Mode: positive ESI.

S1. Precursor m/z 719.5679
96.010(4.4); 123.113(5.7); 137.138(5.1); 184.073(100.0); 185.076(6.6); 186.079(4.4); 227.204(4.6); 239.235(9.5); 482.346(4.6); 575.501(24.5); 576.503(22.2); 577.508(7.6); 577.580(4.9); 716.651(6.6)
Best ion formula, uncertain: C39H80N2O7P+. Retention 9.0 min.
Assigned peaks: 184.073 = C5H15NO4P+; 239.235 = C16H31O+

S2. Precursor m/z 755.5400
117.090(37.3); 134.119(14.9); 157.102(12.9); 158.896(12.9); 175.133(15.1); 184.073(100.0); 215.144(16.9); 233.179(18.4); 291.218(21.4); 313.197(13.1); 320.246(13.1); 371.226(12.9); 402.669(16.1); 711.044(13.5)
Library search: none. No formula scored well. By mass alone: 157.102 C12H13+. Retention 9.6 min.

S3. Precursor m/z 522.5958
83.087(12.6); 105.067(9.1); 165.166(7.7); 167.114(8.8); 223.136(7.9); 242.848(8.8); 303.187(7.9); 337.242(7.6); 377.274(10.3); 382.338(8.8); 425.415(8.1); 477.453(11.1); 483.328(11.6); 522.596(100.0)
Best ion formula, uncertain: C36H76N+. Retention 9.3 min.

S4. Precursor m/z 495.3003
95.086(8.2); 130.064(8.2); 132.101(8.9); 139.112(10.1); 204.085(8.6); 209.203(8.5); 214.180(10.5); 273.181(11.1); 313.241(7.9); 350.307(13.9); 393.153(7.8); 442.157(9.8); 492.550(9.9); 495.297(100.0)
Ion formula C29H45NaO3P+; adduct and structure open. This ion alone may not settle the call. Retention 9.7 min.

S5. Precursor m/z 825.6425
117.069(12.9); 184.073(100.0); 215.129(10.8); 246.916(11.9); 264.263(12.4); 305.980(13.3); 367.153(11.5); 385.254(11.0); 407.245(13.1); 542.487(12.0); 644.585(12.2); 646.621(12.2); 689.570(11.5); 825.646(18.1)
Best ion formula, uncertain: C47H90N2O7P+. Retention 8.8 min.
Assigned peaks: 117.069 = C9H9+; 184.073 = C5H15NO4P+; 215.129 = C11H19O4+; 385.254 = C28H33O+; 646.621 = C39H85NO3P+; 825.646 = C47H90N2O7P+ precursor

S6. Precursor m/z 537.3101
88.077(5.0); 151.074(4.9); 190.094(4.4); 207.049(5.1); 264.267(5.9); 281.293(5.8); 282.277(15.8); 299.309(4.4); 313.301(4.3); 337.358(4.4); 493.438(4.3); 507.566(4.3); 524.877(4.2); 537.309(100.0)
Best ion formula, uncertain: C33H42N2NaO3+. This ion alone may not settle the call. Retention 9.6 min.

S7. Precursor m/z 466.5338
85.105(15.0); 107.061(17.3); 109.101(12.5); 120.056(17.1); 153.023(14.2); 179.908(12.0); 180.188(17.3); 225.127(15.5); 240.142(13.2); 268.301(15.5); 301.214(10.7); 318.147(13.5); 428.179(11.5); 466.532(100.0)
Best ion formula, uncertain: C32H68N+. Retention 9.2 min.

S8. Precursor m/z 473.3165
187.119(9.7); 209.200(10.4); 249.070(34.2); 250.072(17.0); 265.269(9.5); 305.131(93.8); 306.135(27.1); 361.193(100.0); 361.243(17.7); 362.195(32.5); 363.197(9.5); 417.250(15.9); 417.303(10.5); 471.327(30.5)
Ion formula C29H46O3P+; adduct and structure open. A better scan would help confirm this. Retention 9.8 min.

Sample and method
Species named by the depositors: Homo sapiens
Instrument: maXis
Preparation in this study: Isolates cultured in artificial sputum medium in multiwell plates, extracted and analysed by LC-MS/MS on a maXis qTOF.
Material: culture
Medium: artificial sputum medium
Study: CF Strains ASM Media
Accession: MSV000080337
